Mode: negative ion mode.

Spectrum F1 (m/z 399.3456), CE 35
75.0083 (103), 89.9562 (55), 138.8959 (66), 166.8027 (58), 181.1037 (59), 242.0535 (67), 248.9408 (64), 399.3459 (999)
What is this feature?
The ion is C24H47O4-. This scan alone may not settle the call. Elutes at 226 s.

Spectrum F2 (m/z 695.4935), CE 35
130.0863 (46, C6H12NO2-), 168.1130 (43, C8H14N3O-), 186.1232 (54, C8H16N3O2-), 270.2166 (60, C14H28N3O2-), 282.2771 (43, C18H36NO-), 351.3003 (58, C21H39N2O2-), 383.2275 (92, C18H31N4O5-), 434.3727 (331, C26H48N3O2-), 452.3830 (363, C26H50N3O3-), 482.3938 (183), 649.4877 (999, C36H65N4O6- (loss of CH2O2))
What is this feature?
Tentative composition C37H67N4O8-. Estimated probability 0.62. Elutes at 226 s.

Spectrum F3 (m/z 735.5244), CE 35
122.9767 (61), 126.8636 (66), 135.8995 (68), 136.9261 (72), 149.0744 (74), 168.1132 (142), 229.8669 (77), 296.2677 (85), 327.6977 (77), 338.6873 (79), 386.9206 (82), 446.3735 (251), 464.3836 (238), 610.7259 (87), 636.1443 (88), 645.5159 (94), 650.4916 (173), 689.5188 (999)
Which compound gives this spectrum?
Mass differences fit CH2O2 to 689.5188. Ranked ion formulas (unconfirmed): C40H71N4O8- 0.27. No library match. Elutes at 226 s.

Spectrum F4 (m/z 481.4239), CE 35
103.0602 (71), 146.9019 (80), 234.2239 (80), 238.8177 (94), 260.1988 (91), 278.3066 (87), 278.7542 (84), 397.9099 (79), 413.3624 (113, C25H49O4- (loss of C5H8)), 419.4232 (538, C29H55O- (loss of CH2O3)), 437.9241 (89), 439.4729 (90), 443.6984 (83), 463.4136 (138, C30H55O3- (loss of H2O)), 481.4244 (999, precursor)
Annotation?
C30H57O4-; most likely C30H58O4 as [M-H]-. No structure assigned. Likely class: Fatty Acyls. This scan alone may not settle the call. Estimated probability 0.91. The spectrum may be mixed. Elutes at 226 s.

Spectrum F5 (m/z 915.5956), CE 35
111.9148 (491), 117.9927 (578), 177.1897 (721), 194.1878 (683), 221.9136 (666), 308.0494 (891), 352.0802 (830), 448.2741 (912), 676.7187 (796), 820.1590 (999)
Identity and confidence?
Tentative composition C56H83O10-. This ion alone may not settle the call. Much of the strong signal is not assigned to this ion. Elutes at 227 s.

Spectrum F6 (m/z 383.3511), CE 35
77.9207 (26), 91.0145 (24), 121.0117 (25), 122.9213 (38), 337.3457 (347, C23H45O- (loss of CH2O2)), 352.3599 (27), 383.3511 (999, precursor)
Annotation?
Tentative composition C24H47O3-. Estimated probability 0.69. Elutes at 228 s.

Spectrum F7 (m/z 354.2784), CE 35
116.0497 (35, C8H6N-), 123.0839 (6), 143.0370 (11), 157.0521 (9), 169.1108 (5), 200.1424 (5, C14H18N-), 226.0194 (8), 249.9818 (6), 354.2783 (999, precursor)
Identity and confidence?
C24H36NO-; most likely C24H37NO as [M-H]-. No structure assigned. Estimated probability 0.90. Elutes at 228 s.

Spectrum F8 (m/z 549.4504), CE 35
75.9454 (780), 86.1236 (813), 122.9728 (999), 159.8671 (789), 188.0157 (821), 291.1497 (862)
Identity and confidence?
The ion is C34H61O5-. This scan alone may not settle the call. Much of the strong signal is not assigned to this ion. Elutes at 229 s.

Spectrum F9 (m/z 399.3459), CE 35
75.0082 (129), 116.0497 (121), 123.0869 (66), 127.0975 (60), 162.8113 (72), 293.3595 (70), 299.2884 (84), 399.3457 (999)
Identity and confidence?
The ion is C24H47O4-. This scan alone may not settle the call. Elutes at 230 s.

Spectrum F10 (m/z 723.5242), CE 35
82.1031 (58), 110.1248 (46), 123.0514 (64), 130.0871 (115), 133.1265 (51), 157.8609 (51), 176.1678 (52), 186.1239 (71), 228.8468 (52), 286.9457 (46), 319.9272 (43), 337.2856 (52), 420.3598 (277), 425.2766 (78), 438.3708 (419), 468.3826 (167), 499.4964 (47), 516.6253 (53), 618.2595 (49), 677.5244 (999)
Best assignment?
Ranked ion formulas (unconfirmed): C39H71N4O8- 0.08. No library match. Elutes at 231 s.

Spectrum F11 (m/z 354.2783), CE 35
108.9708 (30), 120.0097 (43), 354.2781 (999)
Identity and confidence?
The ion is C24H36NO-. This scan alone may not settle the call. Elutes at 231 s.

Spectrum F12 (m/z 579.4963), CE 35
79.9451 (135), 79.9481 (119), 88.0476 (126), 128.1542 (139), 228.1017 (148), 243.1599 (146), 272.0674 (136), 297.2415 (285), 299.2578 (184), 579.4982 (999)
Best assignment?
Tentative composition C36H67O5-. Elutes at 231 s.

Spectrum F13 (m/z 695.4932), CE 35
130.0863 (58, C6H12NO2-), 168.1128 (62, C8H14N3O-), 186.1235 (49, C8H16N3O2-), 282.2780 (46, C18H36NO-), 383.2269 (46, C18H31N4O5-), 434.3722 (286, C26H48N3O2-), 452.3828 (321, C26H50N3O3-), 482.3934 (201, C27H52N3O4-), 649.4874 (999, C36H65N4O6- (loss of CH2O2))
Identity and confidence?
Tentative composition C37H67N4O8-. Estimated probability 0.62. Elutes at 232 s.

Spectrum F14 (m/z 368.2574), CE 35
116.0497 (502, C8H6N-), 324.0913 (45), 368.2574 (999, precursor)
What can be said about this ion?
Tentative composition C24H34NO2-. Estimated probability 0.54. Elutes at 232 s.

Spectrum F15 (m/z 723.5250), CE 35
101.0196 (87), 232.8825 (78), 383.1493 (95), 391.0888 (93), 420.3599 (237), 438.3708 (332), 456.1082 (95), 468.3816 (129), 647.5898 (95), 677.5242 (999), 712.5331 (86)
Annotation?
Ranked ion formulas (unconfirmed): C39H71N4O8- 0.11. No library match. Elutes at 234 s.

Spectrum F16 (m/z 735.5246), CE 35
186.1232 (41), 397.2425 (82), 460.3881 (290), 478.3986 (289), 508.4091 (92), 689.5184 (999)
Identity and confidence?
Mass differences fit CH2O2 to 689.5184. Ranked ion formulas (unconfirmed): C40H71N4O8- 0.11. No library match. Elutes at 234 s.

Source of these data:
Source: Homo sapiens
Mass spectrometer: Obitrap ID-X Tribrid
This injection: method: HILIC, negative ESI, metabolomics; material: tibial bone; time: 834 days post-mortem; clinical group: deceased body donor; decomposition stage: Skeletonised
Data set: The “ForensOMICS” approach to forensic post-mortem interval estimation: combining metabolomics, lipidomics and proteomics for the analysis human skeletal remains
